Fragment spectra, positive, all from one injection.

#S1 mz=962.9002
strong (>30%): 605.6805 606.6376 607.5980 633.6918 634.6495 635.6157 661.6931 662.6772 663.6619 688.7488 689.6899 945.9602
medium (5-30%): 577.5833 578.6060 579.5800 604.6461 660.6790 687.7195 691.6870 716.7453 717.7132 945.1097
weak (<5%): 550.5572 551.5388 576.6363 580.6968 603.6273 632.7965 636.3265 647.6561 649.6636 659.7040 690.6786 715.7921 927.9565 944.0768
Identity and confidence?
Best ion formula, uncertain: C61H118NO6+. The selected precursor is its M+2 isotope peak. It comes off at 73.9 min.

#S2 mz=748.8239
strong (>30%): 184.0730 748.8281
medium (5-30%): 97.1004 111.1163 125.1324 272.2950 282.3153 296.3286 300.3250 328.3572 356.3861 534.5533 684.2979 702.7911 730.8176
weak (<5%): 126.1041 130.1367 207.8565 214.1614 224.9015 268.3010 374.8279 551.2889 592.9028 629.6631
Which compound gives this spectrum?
Small ions: 125.1324 C9H17+, 111.1163 C8H15+, 97.1004 C7H13+. It comes off at 74.0 min.

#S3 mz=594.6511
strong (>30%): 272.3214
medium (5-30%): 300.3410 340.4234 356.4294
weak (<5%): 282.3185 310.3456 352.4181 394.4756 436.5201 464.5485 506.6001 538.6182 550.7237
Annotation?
Composition C40H84NO+; not identified further. A better scan would help confirm this. Much of the strong signal is not assigned to this ion. It comes off at 74.1 min.

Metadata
Sample origin: Homo sapiens
Mass spectrometer: LTQ Orbitrap Velos
Preparation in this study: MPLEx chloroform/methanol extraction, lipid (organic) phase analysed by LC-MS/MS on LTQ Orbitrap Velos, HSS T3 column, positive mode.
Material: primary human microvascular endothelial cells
Time: 12 h
Treatment: mock infection
Method: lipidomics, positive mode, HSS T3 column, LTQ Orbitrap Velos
Extract: MPLEx chloroform phase (lipids)
Project: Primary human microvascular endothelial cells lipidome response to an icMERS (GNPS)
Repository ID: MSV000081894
